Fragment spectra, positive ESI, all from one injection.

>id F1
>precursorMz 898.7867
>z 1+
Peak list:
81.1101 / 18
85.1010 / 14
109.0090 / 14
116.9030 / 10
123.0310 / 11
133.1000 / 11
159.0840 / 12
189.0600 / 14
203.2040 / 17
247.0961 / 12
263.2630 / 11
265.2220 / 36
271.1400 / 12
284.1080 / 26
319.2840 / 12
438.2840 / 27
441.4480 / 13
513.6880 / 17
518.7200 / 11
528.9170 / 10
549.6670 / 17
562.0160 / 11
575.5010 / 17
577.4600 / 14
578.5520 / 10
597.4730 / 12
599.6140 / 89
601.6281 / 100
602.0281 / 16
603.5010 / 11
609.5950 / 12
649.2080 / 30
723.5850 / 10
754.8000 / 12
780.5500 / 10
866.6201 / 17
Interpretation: The ion is C57H104NO6+. Elutes at 53.5 min.

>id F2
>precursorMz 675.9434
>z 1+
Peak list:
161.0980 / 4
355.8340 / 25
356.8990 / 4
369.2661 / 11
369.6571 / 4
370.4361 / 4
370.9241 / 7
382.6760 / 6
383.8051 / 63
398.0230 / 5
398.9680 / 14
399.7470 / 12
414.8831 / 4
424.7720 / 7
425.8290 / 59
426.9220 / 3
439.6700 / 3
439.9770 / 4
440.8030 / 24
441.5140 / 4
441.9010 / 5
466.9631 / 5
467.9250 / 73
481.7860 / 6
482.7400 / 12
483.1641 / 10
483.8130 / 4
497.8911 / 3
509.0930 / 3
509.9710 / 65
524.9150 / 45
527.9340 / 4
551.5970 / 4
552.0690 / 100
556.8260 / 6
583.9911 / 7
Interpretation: Likely inorganic or metal-containing ion. Estimated probability 0.65. Elutes at 53.5 min.

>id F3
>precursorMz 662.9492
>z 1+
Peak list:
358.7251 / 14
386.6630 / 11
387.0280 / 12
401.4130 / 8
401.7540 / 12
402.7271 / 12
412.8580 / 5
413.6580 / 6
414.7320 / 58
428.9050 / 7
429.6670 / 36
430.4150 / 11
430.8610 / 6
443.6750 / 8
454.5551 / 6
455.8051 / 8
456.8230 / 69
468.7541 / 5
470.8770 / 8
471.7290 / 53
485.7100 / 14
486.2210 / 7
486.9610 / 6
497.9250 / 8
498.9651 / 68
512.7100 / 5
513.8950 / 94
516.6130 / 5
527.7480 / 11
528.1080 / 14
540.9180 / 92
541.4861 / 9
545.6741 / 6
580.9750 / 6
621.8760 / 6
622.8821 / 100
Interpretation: Likely inorganic or metal-containing ion. Estimated probability 0.65. Elutes at 53.5 min.

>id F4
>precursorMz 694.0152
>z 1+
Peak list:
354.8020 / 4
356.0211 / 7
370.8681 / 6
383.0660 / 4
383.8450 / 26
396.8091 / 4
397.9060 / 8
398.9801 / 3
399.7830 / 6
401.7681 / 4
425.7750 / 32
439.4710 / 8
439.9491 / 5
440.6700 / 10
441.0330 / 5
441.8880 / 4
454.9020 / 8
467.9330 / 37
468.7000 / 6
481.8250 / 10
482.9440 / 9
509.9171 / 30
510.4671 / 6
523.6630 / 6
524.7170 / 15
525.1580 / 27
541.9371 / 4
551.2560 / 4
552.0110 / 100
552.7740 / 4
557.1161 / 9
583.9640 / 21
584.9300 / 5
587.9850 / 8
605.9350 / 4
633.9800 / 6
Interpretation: Likely inorganic or metal-containing ion. Estimated probability 0.65. Elutes at 53.5 min.

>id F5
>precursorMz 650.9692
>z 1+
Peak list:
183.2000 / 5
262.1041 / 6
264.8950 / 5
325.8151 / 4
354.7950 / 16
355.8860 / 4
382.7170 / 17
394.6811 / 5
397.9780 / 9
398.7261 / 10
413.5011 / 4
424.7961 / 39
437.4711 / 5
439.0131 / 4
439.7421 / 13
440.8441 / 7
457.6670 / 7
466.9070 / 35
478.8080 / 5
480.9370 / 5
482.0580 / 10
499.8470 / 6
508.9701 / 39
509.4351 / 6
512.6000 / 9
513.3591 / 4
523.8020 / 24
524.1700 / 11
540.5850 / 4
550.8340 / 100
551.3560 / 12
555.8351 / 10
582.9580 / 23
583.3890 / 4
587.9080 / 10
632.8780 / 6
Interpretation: Likely inorganic or metal-containing ion. Estimated probability 0.65. Elutes at 53.5 min.

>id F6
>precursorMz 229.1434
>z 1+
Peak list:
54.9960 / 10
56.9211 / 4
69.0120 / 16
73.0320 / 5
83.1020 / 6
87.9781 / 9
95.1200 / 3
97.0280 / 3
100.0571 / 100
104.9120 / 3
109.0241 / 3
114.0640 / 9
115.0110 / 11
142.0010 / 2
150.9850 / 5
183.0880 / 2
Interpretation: Tentative composition C12H21O4+. This ion alone may not settle the call. Some main peaks are unassigned, so the spectrum may be mixed. Elutes at 53.5 min.

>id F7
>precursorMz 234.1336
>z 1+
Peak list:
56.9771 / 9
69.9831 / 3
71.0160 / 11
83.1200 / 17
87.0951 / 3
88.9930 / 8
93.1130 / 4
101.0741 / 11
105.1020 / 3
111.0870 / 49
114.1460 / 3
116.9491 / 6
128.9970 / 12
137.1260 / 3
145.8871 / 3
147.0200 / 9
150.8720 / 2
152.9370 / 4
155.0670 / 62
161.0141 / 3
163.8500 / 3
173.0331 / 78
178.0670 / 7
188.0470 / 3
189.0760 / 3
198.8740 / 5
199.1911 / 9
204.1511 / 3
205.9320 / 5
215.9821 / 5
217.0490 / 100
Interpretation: Tentative composition C10H20NO5+. Some main peaks are unassigned, so the spectrum may be mixed. Elutes at 53.5 min.

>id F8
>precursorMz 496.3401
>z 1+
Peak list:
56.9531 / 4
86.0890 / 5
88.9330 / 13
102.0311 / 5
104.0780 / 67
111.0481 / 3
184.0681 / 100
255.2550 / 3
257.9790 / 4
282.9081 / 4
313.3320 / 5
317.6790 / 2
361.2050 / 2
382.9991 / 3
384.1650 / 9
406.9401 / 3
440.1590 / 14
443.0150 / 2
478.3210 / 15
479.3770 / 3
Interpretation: Tentative composition C24H51NO7P+. Some main peaks are unassigned, so the spectrum may be mixed. Elutes at 53.5 min.

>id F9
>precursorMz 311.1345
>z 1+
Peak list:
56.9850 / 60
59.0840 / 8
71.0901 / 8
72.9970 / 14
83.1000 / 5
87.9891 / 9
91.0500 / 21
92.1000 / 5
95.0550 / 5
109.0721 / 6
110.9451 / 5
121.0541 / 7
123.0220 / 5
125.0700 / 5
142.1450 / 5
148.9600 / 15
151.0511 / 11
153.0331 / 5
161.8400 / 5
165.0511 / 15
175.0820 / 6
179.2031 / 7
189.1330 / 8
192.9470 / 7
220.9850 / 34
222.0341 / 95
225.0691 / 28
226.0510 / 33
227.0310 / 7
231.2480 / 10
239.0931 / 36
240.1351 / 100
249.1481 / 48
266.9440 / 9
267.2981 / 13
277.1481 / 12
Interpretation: Likely siloxane background ion. This scan alone may not settle the call. Estimated probability 0.93. Elutes at 53.5 min.

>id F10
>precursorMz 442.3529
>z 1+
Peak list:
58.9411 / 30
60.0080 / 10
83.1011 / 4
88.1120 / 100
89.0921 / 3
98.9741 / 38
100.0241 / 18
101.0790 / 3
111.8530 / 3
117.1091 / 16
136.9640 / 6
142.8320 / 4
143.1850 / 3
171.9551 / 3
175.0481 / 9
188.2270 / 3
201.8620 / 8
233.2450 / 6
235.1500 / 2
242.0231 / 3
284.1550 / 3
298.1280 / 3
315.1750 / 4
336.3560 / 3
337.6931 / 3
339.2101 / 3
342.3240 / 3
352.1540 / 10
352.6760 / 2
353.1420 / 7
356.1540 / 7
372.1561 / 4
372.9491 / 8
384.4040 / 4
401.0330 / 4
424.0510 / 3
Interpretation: Tentative composition C25H48NO5+. Elutes at 53.5 min.

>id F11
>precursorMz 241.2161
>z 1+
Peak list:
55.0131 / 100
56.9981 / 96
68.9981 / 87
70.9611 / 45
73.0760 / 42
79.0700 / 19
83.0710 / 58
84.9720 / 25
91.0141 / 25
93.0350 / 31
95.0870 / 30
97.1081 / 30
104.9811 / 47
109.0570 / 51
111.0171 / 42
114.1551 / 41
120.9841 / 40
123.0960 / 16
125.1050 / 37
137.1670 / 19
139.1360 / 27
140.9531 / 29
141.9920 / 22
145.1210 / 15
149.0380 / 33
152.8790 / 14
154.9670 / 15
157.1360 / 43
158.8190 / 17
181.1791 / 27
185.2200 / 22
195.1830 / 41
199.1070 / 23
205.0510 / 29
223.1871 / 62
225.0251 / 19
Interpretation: Tentative composition C15H29O2+. Some main peaks are unassigned, so the spectrum may be mixed. Elutes at 53.5 min.

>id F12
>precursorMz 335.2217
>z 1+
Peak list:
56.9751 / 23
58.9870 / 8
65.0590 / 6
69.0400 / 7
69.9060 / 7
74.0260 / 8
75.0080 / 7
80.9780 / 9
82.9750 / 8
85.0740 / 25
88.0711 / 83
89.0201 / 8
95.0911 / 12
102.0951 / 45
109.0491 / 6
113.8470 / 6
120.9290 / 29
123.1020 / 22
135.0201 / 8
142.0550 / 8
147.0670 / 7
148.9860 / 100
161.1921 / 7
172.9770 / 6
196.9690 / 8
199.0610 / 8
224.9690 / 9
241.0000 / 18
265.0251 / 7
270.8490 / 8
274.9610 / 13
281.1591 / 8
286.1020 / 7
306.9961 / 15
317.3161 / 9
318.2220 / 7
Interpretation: No annotation. Elutes at 53.5 min.

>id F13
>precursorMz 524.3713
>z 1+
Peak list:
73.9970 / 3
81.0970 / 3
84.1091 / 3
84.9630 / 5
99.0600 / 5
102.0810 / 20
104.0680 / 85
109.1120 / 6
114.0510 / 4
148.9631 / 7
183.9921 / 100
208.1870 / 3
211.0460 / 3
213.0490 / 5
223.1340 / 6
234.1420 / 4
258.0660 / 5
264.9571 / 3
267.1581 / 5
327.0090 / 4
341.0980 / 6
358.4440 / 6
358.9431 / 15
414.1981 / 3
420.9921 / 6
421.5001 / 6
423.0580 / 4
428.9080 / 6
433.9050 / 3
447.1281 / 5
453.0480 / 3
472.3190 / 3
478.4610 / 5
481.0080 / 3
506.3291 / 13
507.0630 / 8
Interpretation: Tentative composition C26H55NO7P+. Elutes at 53.5 min.

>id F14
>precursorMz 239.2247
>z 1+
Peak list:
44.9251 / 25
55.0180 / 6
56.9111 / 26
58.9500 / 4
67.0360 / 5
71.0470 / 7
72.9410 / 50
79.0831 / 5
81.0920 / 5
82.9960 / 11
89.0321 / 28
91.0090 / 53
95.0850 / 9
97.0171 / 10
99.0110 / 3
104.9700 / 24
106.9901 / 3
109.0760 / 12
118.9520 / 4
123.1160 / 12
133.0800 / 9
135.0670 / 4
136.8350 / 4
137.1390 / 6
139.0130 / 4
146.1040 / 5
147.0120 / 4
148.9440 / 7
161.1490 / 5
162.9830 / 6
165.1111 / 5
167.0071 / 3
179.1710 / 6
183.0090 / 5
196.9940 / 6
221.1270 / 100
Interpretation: Not annotated. Elutes at 53.5 min.

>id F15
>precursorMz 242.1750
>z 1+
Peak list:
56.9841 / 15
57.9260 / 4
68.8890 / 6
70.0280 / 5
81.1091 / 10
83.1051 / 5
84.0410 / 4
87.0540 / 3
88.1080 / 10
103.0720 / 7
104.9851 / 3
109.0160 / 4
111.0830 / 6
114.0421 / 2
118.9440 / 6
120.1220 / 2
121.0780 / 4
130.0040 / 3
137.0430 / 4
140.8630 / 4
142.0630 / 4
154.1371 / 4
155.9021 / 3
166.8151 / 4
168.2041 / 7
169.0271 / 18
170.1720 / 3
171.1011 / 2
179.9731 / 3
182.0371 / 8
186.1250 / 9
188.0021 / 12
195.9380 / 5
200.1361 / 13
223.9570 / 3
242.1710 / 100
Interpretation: Not annotated. Elutes at 53.5 min.

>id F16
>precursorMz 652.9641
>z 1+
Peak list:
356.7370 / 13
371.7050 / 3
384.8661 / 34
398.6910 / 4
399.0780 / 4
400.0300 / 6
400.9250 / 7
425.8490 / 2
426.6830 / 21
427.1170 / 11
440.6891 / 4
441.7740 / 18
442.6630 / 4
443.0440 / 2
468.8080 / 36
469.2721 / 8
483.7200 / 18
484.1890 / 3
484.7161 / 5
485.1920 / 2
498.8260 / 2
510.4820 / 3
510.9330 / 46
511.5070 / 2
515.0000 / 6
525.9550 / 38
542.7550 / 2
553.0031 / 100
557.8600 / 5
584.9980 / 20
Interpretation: Likely inorganic or metal-containing ion. Estimated probability 0.65. Elutes at 53.5 min.

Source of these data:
Sample origin: Homo sapiens
MS platform: Orbitrap Eclipse
Method: MS/MS in quadrupole linear ion trap
Material: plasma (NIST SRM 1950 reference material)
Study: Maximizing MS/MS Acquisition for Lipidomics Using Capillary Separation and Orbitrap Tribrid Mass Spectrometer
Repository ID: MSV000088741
